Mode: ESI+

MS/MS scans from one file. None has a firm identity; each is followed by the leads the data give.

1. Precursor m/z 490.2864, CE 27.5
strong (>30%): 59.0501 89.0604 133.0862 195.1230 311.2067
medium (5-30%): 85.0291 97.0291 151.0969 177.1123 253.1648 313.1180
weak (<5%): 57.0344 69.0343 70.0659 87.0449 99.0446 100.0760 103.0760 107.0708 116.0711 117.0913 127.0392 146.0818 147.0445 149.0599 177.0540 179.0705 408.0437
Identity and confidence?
Tentative composition C20H44NO12+. The call may need more than this one scan. (p = 0.55)

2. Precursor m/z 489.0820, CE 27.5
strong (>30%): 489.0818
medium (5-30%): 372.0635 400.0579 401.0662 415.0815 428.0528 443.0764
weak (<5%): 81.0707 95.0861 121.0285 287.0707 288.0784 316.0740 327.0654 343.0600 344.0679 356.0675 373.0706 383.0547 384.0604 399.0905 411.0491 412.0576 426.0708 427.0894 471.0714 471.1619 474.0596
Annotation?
Mass differences fit H2O to 471.0714, CH2O2 to 443.0764, C2H2O3 to 415.0815. Peaks explained: 471.0714 C26H15O9+, 443.0764 C25H15O8+, 415.0815 C24H15O7+, 401.0662 C23H13O7+. Tentative composition C26H17O10+. (p = 0.89)

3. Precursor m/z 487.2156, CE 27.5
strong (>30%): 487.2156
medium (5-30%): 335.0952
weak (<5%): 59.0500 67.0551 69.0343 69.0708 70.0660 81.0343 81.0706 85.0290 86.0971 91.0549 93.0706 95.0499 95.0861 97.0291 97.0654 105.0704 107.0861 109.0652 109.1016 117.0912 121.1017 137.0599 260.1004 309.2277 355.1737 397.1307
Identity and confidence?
Mass differences fit C5H8O4 to 355.1737. Low-mass fragments fit 107.0861 C8H11+, 97.0654 C6H9O+, 97.0291 C5H5O2+, 95.0861 C7H11+, 91.0549 C7H7+, 86.0971 C5H12N+, 85.0290 C4H5O2+, 81.0706 C6H9+. Formula: undetermined. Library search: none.

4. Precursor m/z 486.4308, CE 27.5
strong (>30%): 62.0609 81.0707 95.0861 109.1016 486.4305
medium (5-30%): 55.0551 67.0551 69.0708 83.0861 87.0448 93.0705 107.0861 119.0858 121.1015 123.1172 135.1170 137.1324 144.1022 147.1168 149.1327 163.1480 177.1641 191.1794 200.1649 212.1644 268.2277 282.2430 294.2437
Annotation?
Fragments: 95.0861 C7H11+, 62.0609 C2H8NO+. C32H56NO2+; most likely C32H55NO2 as [M+H]+. No structure assigned. (p = 0.89)

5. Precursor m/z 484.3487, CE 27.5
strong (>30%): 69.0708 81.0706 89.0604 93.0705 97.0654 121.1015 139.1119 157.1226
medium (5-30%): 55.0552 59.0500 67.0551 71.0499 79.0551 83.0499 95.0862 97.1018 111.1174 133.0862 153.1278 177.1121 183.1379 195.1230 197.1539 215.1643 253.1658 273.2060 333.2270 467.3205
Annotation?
Low-mass fragments fit 157.1226 C9H17O2+, 139.1119 C9H15O+, 121.1015 C9H13+, 97.0654 C6H9O+, 95.0862 C7H11+, 93.0705 C7H9+, 89.0604 C4H9O2+, 81.0706 C6H9+. Formula: undetermined. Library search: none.

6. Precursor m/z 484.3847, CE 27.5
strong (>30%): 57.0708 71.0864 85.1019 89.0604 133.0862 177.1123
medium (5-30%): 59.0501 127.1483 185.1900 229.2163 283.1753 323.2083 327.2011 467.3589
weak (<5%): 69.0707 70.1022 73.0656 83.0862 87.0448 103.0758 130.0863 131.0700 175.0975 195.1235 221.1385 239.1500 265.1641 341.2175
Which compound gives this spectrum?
Mass differences fit NH3 to 467.3589. Fragments: 89.0604 C4H9O2+, 85.1019 C6H13+, 71.0864 C5H11+. [M+NH4]+ of C24H50O8; a weak lead is CCCCCCCCCCOCCOCCOCCOCCOCCOCCOCCO or something close to it. Likely class: Organooxygen compounds. (p = 0.65).
Possible structures for C24H50O8 [M+NH4]+ (probability): CCCCCCCCCCOCCOCCOCCOCCOCCOCCOCCO, p=0.65; not listed, p=0.35

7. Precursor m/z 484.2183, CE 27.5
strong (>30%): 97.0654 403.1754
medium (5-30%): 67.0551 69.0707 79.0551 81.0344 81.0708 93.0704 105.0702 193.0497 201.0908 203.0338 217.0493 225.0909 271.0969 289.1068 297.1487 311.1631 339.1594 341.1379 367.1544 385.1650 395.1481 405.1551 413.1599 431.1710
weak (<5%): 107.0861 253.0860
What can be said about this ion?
Fragments: 403.1754 C22H27O7+, 385.1650 C22H25O6+, 367.1544 C22H23O5+, 97.0654 C6H9O+. Tentative composition C23H34NO10+. (p = 0.59)

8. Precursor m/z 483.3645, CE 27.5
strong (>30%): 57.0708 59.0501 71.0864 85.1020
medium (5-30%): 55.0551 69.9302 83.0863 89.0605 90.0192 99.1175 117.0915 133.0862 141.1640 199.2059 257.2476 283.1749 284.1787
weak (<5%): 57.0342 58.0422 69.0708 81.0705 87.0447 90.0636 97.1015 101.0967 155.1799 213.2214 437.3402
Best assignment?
Low-mass fragments fit 141.1640 C10H21+, 133.0862 C6H13O3+, 117.0915 C6H13O2+, 99.1175 C7H15+, 89.0605 C4H9O2+, 85.1020 C6H13+, 83.0863 C6H11+. Formula: undetermined. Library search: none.

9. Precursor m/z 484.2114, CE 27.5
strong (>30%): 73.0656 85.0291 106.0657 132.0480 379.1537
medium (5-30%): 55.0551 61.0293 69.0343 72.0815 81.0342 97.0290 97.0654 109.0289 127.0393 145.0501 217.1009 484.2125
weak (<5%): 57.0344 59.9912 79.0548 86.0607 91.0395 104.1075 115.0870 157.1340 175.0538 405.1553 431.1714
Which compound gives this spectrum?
Low-mass fragments fit 145.0501 C6H9O4+, 127.0393 C6H7O3+, 109.0289 C6H5O2+, 106.0657 C7H8N+, 97.0654 C6H9O+, 97.0290 C5H5O2+, 85.0291 C4H5O2+, 81.0342 C5H5O+. Formula: undetermined. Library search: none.

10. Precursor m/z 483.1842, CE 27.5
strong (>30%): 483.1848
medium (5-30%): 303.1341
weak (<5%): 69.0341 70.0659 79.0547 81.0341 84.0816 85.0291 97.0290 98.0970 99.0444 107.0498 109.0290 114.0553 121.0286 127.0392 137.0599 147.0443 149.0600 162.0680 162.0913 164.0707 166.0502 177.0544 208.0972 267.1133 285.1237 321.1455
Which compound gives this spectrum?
Low-mass fragments fit 127.0392 C6H7O3+, 107.0498 C7H7O+, 99.0444 C5H7O2+, 98.0970 C6H12N+, 97.0290 C5H5O2+, 85.0291 C4H5O2+, 79.0547 C6H7+, 69.0341 C4H5O+. Formula: undetermined. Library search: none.

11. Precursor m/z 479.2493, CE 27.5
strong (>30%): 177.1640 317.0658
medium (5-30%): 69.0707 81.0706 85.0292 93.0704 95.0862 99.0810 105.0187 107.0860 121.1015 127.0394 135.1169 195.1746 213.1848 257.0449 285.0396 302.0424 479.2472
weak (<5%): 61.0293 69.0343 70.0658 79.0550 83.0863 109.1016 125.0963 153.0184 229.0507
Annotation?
Fragments: 195.1746 C13H23O+, 177.1640 C13H21+, 121.1015 C9H13+, 107.0860 C8H11+, 95.0862 C7H11+, 85.0292 C4H5O2+. C22H39O11+; most likely C22H38O11 as [M+H]+. No structure assigned.

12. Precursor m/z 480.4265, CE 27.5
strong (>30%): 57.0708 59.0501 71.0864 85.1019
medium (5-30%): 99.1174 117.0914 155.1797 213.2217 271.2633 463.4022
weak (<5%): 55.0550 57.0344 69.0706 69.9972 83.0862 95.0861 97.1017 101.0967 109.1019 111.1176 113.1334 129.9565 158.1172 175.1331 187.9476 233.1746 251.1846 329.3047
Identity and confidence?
Fragments: 71.0864 C5H11+, 57.0708 C4H9+. C26H58NO6+; most likely C26H54O6 as [M+NH4]+. No structure assigned. (p = 0.88).
Possible structures for C26H54O6 [M+NH4]+ (probability): CCCCCCCCCCCCOCC(C)OCC(C)OCC(C)OCC(C)OCCO (in silico), p=0.06; CCCCCCCCCCCOCC(C)OCC(C)OCC(C)OCC(C)OCC(C)O (in silico), p=0.05; not listed, p=0.89

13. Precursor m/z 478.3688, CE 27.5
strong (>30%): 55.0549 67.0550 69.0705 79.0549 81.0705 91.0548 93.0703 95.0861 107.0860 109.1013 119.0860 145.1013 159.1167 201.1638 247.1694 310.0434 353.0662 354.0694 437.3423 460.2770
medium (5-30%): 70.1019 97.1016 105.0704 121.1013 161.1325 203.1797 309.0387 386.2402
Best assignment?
Low-mass fragments fit 119.0860 C9H11+, 109.1013 C8H13+, 107.0860 C8H11+, 95.0861 C7H11+, 93.0703 C7H9+, 91.0548 C7H7+, 81.0705 C6H9+, 79.0549 C6H7+. Formula: undetermined. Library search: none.

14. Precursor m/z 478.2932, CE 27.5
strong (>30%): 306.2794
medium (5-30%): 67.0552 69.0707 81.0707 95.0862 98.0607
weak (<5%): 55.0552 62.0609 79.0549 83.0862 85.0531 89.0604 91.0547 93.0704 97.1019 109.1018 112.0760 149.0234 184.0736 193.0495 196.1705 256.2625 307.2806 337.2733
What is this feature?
Fragments: 306.2794 C20H36NO+, 98.0607 C5H8NO+, 95.0862 C7H11+, 81.0707 C6H9+, 69.0707 C5H9+, 67.0552 C5H7+. Likely GP-NAE 18:2, CCCCCC=CCC=CCCCCCCCC(=O)NCCOP(=O)(O)OCC(O)CO or a close isomer (C23H44NO7P, [M+H]+). Likely class: Glycerophospholipids. (p = 0.74).
Possible structures for C23H44NO7P [M+H]+ (probability): GP-NAE 18:2, CCCCCC=CCC=CCCCCCCCC(=O)NCCOP(=O)(O)OCC(O)CO, p=0.74; not listed, p=0.26

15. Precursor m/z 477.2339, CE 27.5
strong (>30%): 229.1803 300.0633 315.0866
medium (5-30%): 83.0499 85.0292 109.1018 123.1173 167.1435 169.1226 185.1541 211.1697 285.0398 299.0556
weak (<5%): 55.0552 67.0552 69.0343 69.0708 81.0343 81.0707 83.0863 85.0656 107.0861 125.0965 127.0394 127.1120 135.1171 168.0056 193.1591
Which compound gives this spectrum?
Assigned ions: 229.1803 C13H25O3+, 211.1697 C13H23O2+, 109.1018 C8H13+. Tentative composition C22H37O11+. Some main peaks are unassigned, so the spectrum may be mixed.

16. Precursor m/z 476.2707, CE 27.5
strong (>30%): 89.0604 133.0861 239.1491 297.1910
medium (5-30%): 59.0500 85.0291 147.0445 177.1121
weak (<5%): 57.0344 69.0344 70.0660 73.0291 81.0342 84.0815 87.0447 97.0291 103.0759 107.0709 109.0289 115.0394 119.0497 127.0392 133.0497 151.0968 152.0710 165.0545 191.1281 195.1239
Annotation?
Low-mass fragments fit 133.0861 C6H13O3+, 89.0604 C4H9O2+, 85.0291 C4H5O2+. Candidate ion formulas, none certain: C19H42NO12+ (score 0.41, explains 90%). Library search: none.

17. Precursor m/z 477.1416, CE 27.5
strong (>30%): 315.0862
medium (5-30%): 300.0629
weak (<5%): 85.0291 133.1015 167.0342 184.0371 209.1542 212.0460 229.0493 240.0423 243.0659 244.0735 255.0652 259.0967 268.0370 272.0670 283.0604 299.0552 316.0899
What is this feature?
[M+H]+ of C23H24O11; a weak lead is COc1ccc(-c2coc3cc(OC4OC(CO)C(O)C(O)C4O)c(OC)cc3c2=O)cc1O or something close to it. Likely class: Isoflavonoids. (p = 0.51)

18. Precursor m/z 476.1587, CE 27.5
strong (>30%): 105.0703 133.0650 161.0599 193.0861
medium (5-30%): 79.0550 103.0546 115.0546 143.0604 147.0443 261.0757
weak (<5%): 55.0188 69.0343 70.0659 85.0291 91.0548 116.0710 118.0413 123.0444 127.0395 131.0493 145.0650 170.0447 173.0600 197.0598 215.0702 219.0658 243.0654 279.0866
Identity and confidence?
Assigned ions: 193.0861 C11H13O3+, 161.0599 C10H9O2+, 133.0650 C9H9O+. Tentative composition C20H30NO10S+. (p = 0.51)

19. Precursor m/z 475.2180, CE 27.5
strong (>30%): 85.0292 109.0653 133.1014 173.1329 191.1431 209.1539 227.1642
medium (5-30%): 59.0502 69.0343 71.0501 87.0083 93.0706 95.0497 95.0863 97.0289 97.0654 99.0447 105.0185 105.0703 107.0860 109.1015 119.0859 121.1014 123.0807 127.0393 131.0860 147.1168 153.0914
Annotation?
Low-mass fragments fit 173.1329 C13H17+, 133.1014 C10H13+, 127.0393 C6H7O3+, 121.1014 C9H13+, 109.0653 C7H9O+, 105.0703 C8H9+, 99.0447 C5H7O2+, 85.0292 C4H5O2+. Formula: undetermined. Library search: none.
